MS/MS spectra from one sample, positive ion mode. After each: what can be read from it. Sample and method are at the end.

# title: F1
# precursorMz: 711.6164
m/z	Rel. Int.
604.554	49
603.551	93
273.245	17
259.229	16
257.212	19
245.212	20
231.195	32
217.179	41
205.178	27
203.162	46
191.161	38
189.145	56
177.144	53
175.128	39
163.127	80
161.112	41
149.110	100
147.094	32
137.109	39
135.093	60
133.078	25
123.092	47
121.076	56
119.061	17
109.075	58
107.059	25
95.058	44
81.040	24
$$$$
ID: Small ions: 123.092 C7H11N2+, 121.076 C7H9N2+, 119.061 C7H7N2+. Eluted at 266 s.

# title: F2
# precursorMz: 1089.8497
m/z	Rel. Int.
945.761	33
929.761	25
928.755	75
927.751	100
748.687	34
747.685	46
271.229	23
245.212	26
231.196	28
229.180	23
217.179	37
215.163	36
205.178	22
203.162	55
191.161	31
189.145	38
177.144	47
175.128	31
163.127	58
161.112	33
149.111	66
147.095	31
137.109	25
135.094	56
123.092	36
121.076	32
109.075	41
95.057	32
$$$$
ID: Small ions: 123.092 C7H11N2+, 121.076 C7H9N2+. Eluted at 272 s.

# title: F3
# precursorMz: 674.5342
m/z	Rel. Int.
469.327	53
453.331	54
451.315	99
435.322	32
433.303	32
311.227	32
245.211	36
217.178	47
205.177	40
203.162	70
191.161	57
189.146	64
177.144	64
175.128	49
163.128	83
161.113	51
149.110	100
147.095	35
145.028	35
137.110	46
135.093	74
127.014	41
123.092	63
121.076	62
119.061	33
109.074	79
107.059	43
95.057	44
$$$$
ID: Small ions: 123.092 C7H11N2+, 121.076 C7H9N2+. Eluted at 274 s.

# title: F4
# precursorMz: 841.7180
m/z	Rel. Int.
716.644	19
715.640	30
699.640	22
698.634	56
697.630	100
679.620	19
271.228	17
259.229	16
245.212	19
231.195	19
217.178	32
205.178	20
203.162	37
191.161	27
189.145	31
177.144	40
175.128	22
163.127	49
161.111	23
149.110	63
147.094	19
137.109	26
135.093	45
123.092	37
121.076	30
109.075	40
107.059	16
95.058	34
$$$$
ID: Small ions: 123.092 C7H11N2+, 121.076 C7H9N2+. Eluted at 275 s.

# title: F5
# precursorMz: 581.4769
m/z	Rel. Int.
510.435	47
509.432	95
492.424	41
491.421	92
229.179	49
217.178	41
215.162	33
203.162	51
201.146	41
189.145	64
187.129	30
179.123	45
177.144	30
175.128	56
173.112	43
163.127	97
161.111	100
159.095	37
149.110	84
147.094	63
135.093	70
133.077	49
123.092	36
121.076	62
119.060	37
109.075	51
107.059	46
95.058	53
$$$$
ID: Small ions: 123.092 C7H11N2+, 121.076 C7H9N2+, 119.060 C7H7N2+, 109.075 C6H9N2+. Eluted at 278 s.

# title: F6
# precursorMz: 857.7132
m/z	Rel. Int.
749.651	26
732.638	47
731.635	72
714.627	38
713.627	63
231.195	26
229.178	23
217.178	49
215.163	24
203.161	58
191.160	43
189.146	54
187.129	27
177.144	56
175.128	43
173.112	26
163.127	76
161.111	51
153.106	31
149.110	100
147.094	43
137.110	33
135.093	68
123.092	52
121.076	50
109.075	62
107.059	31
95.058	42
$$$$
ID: Small ions: 123.092 C7H11N2+, 121.076 C7H9N2+. Eluted at 278 s.

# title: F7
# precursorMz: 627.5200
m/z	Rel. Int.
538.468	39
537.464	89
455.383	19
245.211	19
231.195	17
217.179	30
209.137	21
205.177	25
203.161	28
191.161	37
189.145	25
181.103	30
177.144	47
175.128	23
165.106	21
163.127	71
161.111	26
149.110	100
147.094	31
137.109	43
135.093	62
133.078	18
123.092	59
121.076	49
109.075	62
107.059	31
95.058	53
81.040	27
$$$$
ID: Small ions: 123.092 C7H11N2+, 121.076 C7H9N2+. Eluted at 279 s.

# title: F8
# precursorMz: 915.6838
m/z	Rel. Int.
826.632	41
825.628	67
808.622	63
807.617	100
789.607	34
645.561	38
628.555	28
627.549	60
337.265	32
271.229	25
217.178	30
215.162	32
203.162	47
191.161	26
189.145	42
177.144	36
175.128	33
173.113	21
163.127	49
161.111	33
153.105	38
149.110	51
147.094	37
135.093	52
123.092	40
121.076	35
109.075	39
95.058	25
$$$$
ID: Small ions: 123.092 C7H11N2+, 121.076 C7H9N2+. Eluted at 280 s.

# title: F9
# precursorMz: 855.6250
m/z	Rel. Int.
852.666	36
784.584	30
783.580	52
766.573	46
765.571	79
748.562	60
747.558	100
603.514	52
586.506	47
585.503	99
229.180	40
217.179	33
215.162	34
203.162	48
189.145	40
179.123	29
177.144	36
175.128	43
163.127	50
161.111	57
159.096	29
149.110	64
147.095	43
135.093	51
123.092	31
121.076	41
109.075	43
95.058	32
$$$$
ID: Small ions: 123.092 C7H11N2+, 121.076 C7H9N2+. Eluted at 281 s.

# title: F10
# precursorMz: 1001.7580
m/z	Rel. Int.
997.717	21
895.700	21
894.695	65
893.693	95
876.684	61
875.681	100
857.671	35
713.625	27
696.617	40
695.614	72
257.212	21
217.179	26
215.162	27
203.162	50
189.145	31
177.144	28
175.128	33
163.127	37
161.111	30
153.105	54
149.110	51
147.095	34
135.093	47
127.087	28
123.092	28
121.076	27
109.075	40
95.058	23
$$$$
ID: Small ions: 127.087 C6H11N2O+, 123.092 C7H11N2+, 121.076 C7H9N2+. Eluted at 281 s.

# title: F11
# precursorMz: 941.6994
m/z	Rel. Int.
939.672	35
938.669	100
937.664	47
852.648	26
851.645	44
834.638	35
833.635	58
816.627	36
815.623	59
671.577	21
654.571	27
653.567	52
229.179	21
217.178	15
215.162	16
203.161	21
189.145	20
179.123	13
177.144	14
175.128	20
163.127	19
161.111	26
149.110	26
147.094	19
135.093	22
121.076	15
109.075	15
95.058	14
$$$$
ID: Small ions: 121.076 C7H9N2+. Eluted at 282 s.

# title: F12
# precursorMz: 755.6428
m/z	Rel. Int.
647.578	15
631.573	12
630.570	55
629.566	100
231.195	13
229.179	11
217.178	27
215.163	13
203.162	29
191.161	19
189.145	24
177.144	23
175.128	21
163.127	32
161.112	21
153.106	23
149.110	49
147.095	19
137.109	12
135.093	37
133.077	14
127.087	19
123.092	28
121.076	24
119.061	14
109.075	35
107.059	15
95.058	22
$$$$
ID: Small ions: 127.087 C6H11N2O+, 123.092 C7H11N2+, 121.076 C7H9N2+, 119.061 C7H7N2+. Eluted at 283 s.

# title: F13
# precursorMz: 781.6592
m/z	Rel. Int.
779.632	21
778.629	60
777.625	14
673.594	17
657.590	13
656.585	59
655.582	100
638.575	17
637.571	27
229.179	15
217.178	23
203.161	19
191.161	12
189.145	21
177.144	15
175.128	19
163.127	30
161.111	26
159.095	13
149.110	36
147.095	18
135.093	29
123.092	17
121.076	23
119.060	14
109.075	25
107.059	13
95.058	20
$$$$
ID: Small ions: 123.092 C7H11N2+, 121.076 C7H9N2+, 119.060 C7H7N2+. Eluted at 286 s.

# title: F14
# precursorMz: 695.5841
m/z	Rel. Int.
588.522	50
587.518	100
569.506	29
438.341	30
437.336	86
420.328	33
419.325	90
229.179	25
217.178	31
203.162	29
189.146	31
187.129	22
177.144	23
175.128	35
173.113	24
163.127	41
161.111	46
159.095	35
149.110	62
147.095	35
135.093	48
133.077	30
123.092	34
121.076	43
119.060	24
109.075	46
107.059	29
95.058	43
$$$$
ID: Small ions: 123.092 C7H11N2+, 121.076 C7H9N2+, 119.060 C7H7N2+. Eluted at 287 s.

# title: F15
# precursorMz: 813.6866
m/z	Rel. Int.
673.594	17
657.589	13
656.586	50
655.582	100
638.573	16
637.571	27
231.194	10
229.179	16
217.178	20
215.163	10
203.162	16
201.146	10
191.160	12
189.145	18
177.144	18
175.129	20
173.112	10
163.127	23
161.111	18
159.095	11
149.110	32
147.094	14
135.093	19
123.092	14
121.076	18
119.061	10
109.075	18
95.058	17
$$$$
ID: Small ions: 123.092 C7H11N2+, 121.076 C7H9N2+. Eluted at 287 s.

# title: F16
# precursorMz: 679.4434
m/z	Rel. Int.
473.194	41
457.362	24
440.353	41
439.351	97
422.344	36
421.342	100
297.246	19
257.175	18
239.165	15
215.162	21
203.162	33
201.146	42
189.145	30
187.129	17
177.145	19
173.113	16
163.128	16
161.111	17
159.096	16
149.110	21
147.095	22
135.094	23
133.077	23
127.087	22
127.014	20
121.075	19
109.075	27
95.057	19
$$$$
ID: Small ions: 121.075 C7H9N2+. Eluted at 289 s.

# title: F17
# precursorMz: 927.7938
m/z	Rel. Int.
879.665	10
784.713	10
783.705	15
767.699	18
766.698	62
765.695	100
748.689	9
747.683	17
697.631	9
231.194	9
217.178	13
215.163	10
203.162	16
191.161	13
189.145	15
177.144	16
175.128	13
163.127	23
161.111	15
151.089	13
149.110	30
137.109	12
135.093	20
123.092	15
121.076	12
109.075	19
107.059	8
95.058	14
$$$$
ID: Small ions: 123.092 C7H11N2+, 121.076 C7H9N2+. Eluted at 291 s.

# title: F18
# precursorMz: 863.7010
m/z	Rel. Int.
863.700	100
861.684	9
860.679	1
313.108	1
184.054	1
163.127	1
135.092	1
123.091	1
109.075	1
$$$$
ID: Small ions: 135.092 C8H11N2+, 123.091 C7H11N2+, 109.075 C6H9N2+. Eluted at 292 s.

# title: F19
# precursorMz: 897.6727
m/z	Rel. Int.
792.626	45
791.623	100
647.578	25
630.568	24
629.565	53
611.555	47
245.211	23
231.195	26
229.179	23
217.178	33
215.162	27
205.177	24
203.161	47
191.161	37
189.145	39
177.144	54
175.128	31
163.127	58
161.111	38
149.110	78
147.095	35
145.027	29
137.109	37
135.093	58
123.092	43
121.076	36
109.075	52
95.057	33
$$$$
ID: Small ions: 123.092 C7H11N2+, 121.076 C7H9N2+. Eluted at 294 s.

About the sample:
Sample origin: Gymnopilus sapineus
Instrument: impact HD
This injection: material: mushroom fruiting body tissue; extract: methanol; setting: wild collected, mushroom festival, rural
Data set: Mount Pisgah Mushrooms 2019 Samples
Tags: Mushrooms, Mount Pisgah
